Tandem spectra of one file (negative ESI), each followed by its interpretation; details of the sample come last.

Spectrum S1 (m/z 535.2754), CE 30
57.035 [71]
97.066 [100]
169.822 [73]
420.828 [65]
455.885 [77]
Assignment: Tentative composition C25H43O12-. Another ion of the same compound would help confirm this. Some main peaks are unassigned, so the spectrum may be mixed. Elutes at 761 s.

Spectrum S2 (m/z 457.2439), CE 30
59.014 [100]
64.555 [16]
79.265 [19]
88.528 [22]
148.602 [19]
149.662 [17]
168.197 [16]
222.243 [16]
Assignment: Tentative composition C23H37O9-. A better scan would help confirm this. Some main peaks are unassigned, so the spectrum may be mixed. The spectrum may be mixed. Elutes at 761 s.

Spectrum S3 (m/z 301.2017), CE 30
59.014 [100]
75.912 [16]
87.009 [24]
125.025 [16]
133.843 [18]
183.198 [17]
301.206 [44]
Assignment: Tentative composition C16H29O5-. The spectrum may be mixed. Elutes at 761 s.
Annotated peaks: 59.014 C2H3O2- | 87.009 C3H3O3- | 125.025 C6H5O3-

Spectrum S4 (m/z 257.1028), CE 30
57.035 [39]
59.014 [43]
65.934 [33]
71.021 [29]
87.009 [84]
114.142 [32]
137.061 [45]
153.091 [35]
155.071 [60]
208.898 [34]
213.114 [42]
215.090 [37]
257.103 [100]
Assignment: Tentative composition C12H17O6-. The spectrum may be mixed. Elutes at 762 s.
Annotated peaks: 57.035 C3H5O- | 59.014 C2H3O2- | 87.009 C3H3O3- | 137.061 C8H9O2- | 153.091 C9H13O2- | 155.071 C8H11O3- | 213.114 C11H17O4- | 257.103 precursor

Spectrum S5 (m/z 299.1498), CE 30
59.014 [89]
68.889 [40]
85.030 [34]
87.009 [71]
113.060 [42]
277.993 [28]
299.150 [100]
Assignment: Tentative composition C15H23O6-. A better scan would help confirm this. The spectrum may be mixed. Elutes at 762 s.
Annotated peaks: 59.014 C2H3O2- | 85.030 C4H5O2- | 87.009 C3H3O3- | 113.060 C6H9O2- | 299.150 precursor

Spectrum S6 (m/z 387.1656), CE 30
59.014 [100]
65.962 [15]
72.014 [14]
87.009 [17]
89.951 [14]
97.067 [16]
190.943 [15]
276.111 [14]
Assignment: Composition C18H27O9-; not identified further. A better scan would help confirm this. The spectrum may be mixed. Elutes at 763 s.
Annotated peaks: 59.014 C2H3O2- | 87.009 C3H3O3-

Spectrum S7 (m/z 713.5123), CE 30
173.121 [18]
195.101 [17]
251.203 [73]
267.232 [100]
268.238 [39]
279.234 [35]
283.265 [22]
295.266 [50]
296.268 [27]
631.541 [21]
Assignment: Tentative composition C40H74O8P-. Elutes at 763 s.

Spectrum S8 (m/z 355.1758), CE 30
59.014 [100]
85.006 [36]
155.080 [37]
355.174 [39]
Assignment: Tentative composition C18H27O7-. A better scan would help confirm this. The spectrum may be mixed. Elutes at 763 s.
Annotated peaks: 59.014 C2H3O2- | 355.174 precursor

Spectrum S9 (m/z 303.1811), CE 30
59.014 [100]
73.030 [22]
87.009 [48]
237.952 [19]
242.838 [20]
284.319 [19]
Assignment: Tentative composition C15H27O6-. The spectrum may be mixed. Elutes at 763 s.
Annotated peaks: 59.014 C2H3O2- | 73.030 C3H5O2- | 87.009 C3H3O3-

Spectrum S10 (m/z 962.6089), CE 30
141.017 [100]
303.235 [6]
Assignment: Tentative composition C51H90NNaO12P-. Another ion of the same compound would help confirm this. Elutes at 763 s.
Annotated peaks: 141.017 C4H6NaO4-

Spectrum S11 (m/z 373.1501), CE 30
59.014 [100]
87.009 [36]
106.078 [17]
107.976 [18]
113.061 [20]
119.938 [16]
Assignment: Composition C17H25O9-; not identified further. A better scan would help confirm this. The spectrum may be mixed. Elutes at 763 s.
Annotated peaks: 59.014 C2H3O2- | 87.009 C3H3O3- | 106.078 C8H10-• | 113.061 C6H9O2-

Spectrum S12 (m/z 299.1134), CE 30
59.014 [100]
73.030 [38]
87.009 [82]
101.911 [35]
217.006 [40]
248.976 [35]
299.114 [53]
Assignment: Tentative composition C14H19O7-. The spectrum may be mixed. Elutes at 764 s.
Annotated peaks: 59.014 C2H3O2- | 73.030 C3H5O2- | 87.009 C3H3O3- | 299.114 precursor

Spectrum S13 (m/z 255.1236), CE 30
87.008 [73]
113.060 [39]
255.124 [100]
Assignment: Composition C13H19O5-; not identified further. A better scan would help confirm this. The spectrum may be mixed. Elutes at 764 s.
Possible structures for C13H20O5 [M-H]- (probability): Tricladic acid A, C=C(C(=O)O)C(=CCCCCCC(C)O)C(=O)O (4%) | Tricladic acid C, C=C(C(=O)O)C(=CCCCCCCCO)C(=O)O (4%) | Tricladic acid B, C=C(C(=O)O)C(=CCCCCC(O)CC)C(=O)O (4%) | not listed (88%)
Annotated peaks: 87.008 C3H3O3- | 113.060 C6H9O2- | 255.124 precursor

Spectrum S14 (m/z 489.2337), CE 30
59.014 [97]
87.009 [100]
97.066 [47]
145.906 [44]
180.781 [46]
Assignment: Tentative composition C23H37O11-. A better scan would help confirm this. The spectrum may be mixed. Elutes at 764 s.
Annotated peaks: 59.014 C2H3O2- | 87.009 C3H3O3- | 97.066 C6H9O-

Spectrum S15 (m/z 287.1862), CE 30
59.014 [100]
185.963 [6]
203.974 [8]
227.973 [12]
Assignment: Tentative composition C15H27O5-. Another ion of the same compound would help confirm this. The spectrum may be mixed. Elutes at 764 s.
Annotated peaks: 59.014 C2H3O2-

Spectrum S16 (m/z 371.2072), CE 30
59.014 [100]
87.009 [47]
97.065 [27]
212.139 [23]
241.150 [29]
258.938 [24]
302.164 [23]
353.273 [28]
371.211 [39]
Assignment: Composition C19H31O7-; not identified further. A better scan would help confirm this. The spectrum may be mixed. Elutes at 764 s.
Annotated peaks: 59.014 C2H3O2- | 87.009 C3H3O3- | 97.065 C6H9O- | 371.211 precursor

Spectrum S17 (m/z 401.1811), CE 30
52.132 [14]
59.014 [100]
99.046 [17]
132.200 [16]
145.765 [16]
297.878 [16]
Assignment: Composition C19H29O9-; not identified further. The spectrum may be mixed. Elutes at 764 s.
Annotated peaks: 59.014 C2H3O2- | 99.046 C5H7O2-

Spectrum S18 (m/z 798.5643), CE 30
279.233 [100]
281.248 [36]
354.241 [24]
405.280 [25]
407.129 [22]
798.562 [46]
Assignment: Ion C44H81NO9P-, likely [M-H]- of C44H82NO9P; structure open. Elutes at 764 s.
Possible structures for C44H82NO9P [M-H]- (probability): CCCCCCCCC=CCCCCCCCC(=O)OCC(COP(=O)(O)OCCNC(=O)CC)OC(=O)CCCCCCCC=CCCCCCCCC (12%) | CCCCCCC=CC=CCCCCCCCC(=O)OC(COC(=O)CC)COP(=O)(O)OCCNC(=O)CCCCCCCCCCCCCCCCC (9%) | CCCCCCC=CC=CCCCCCCCC(=O)OCC(COP(=O)(O)OCCNC(=O)CCCCCCCCCCCCCCCCC)OC(=O)CC (6%) | CCCCCCC=CC=CCCCCCCCC(=O)OCC(COP(=O)(O)OCCNC(=O)CCCCCCC)OC(=O)CCCCCCCCCCCC (6%) | CCCCCCC=CC=CCCCCCCCC(=O)OCC(COP(=O)(O)OCCNC(=O)CCCCC)OC(=O)CCCCCCCCCCCCCC (6%) | not listed (61%)
Annotated peaks: 279.233 C18H31O2- | 281.248 C18H33O2- | 354.241 C16H37NO5P- | 405.280 C28H37O2- | 798.562 precursor

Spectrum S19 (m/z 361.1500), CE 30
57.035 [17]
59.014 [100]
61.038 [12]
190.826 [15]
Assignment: Tentative composition C16H25O9-. The spectrum may be mixed. Elutes at 764 s.
Annotated peaks: 57.035 C3H5O- | 59.014 C2H3O2-

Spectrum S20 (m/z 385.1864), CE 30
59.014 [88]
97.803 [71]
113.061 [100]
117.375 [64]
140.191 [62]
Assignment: Tentative composition C19H29O8-. A better scan would help confirm this. Some main peaks are unassigned, so the spectrum may be mixed. The spectrum may be mixed. Elutes at 764 s.

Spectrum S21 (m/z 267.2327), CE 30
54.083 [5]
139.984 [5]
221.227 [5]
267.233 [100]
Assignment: Tentative composition C17H31O2-. Possibly formed in the source. Elutes at 765 s.

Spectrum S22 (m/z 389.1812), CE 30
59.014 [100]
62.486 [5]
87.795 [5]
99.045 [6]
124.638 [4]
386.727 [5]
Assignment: Composition C18H29O9-; not identified further. The spectrum may be mixed. Elutes at 765 s.
Annotated peaks: 59.014 C2H3O2- | 99.045 C5H7O2-

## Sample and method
Organism: Caenorhabditis elegans
MS platform: Thermo Orbitrap ID-X Tribrid
Genotype: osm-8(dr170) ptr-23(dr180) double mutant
Method: negative mode lipidomics, C18
Time: day 1 adult
Material: whole worms (day 1 adults)
Medium: NGM plates with OP50, 51 mM NaCl
Sample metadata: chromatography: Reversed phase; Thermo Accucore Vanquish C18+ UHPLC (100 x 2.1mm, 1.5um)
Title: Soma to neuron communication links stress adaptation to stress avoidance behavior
